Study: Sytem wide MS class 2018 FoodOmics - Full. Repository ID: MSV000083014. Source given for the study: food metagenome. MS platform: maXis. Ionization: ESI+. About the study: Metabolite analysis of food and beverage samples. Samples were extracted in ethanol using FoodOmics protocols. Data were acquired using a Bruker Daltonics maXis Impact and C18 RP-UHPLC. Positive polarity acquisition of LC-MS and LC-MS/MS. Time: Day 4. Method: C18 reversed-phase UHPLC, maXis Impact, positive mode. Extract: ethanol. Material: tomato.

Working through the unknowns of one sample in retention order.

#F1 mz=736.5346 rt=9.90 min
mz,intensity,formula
337.270,1,C19H38NaO3+
482.305,1,
574.474,1,
589.443,1,C34H62NaO6+
736.534,100,precursor
-> Tentative composition C40H75NNaO9+.

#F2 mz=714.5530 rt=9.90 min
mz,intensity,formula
233.225,4,
250.252,13,C17H32N+
262.254,100,C18H32N+
263.257,31,
272.258,6,C16H34NO2+
280.264,16,C18H34NO+
516.478,19,C34H62NO2+
517.483,9,C31H65O5+
518.493,6,C34H64NO2+
534.488,15,C34H64NO3+
535.491,8,
696.545,6,C40H74NO8+ (loss of H2O)
-> A weak lead: HexCer 34:2;O3, C40H75NO9, [M+H]+.

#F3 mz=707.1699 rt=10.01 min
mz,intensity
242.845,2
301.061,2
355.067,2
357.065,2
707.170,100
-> Likely siloxane background ion. A better scan would help confirm this.

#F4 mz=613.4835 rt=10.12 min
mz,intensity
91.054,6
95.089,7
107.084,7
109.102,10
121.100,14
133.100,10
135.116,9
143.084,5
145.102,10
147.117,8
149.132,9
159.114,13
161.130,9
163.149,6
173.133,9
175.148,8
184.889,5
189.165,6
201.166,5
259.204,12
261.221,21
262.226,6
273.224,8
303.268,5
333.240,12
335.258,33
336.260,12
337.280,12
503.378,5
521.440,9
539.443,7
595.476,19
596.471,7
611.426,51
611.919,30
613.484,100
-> Composition C39H65O5+; not identified further.

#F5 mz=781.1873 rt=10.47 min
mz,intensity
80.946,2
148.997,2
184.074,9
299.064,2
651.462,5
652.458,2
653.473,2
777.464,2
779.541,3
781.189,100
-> Likely siloxane background ion. A better scan would help confirm this.

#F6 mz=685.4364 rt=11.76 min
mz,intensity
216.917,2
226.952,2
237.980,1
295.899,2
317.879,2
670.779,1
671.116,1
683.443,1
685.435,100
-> Composition C42H63NaO4P+; not identified further. This ion alone may not settle the call.

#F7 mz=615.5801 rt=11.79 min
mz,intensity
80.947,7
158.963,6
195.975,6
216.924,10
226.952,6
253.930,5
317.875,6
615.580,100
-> Composition C38H76N2NaO2+; not identified further. This ion alone may not settle the call.

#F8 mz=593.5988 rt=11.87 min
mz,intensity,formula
158.962,5,
195.970,4,
263.955,4,
309.328,15,C20H41N2+
310.311,100,C20H40NO+
311.311,22,
327.338,25,C20H43N2O+
328.340,9,
368.949,5,
593.595,9,precursor
-> [M+H]+ of C38H76N2O2; probably CCCCCCCCCCCCCCCCCC(=O)NCCNC(=O)CCCCCCCCCCCCCCCCC or a near isomer.
Structure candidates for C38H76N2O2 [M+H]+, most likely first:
  CCCCCCCCCCCCCCCCCC(=O)NCCNC(=O)CCCCCCCCCCCCCCCCC (0.75)
  something else (0.25)

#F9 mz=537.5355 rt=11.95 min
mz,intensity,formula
281.296,12,C18H37N2+
282.279,100,C18H36NO+
283.282,24,
299.305,20,C18H39N2O+
300.310,4,
-> Tentatively N-[2-(hexadecanoylamino)ethyl]hexadecanamide, CCCCCCCCCCCCCCCC(=O)NCCNC(=O)CCCCCCCCCCCCCCC or a related isomer (C34H68N2O2, [M+H]+).
Structure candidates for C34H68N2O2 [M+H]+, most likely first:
  N-[2-(hexadecanoylamino)ethyl]hexadecanamide, CCCCCCCCCCCCCCCC(=O)NCCNC(=O)CCCCCCCCCCCCCCC (0.68)
  something else (0.32)

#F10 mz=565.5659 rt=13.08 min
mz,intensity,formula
158.965,5,
200.951,5,
206.896,5,
281.294,20,C18H37N2+
282.279,90,C18H36NO+
283.283,22,
284.274,4,
299.307,30,C18H39N2O+
300.312,5,
309.325,11,C20H41N2+
310.311,100,C20H40NO+
311.314,20,
312.326,5,C20H42NO+
327.335,30,
328.340,5,
530.277,4,
565.568,9,precursor
-> [M+H]+ of C36H72N2O2; probably N-[2-(hexadecanoylamino)ethyl]octadecanamide, CCCCCCCCCCCCCCCCCC(=O)NCCNC(=O)CCCCCCCCCCCCCCC or a near isomer. Class: Fatty Acyls.
Structure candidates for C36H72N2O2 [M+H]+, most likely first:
  N-[2-(hexadecanoylamino)ethyl]octadecanamide, CCCCCCCCCCCCCCCCCC(=O)NCCNC(=O)CCCCCCCCCCCCCCC (0.73)
  something else (0.27)

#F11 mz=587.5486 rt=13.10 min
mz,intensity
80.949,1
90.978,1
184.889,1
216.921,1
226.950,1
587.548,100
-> Composition C36H72N2NaO2+; not identified further. This ion alone may not settle the call.

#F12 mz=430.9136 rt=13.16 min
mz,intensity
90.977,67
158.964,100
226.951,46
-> Probably not a sample metabolite as such: salt cluster ion, C6H6O12Na7+.

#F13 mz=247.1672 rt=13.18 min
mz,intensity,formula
83.061,4,C4H7N2+
107.060,9,C6H7N2+
124.087,100,C6H10N3+
125.090,6,
148.087,35,C8H10N3+ (loss of C4H9N3)
165.114,12,C8H13N4+ (loss of C4H6N2)
-> Tentative composition C12H19N6+.

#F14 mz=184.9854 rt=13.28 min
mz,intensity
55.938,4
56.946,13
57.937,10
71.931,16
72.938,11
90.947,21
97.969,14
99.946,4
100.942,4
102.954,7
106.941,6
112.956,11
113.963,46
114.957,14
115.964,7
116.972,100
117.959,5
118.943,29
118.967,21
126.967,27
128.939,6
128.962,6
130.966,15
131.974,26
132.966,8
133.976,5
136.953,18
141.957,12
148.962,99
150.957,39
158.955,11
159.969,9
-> Likely inorganic or metal-containing ion.

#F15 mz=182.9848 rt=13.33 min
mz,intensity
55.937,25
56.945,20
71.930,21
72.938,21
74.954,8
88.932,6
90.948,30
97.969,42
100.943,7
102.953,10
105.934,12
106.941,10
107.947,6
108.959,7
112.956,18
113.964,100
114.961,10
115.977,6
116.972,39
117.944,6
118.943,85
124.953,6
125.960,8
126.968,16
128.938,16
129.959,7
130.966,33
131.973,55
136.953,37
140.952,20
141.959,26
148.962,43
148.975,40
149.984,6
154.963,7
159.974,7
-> Likely inorganic or metal-containing ion.
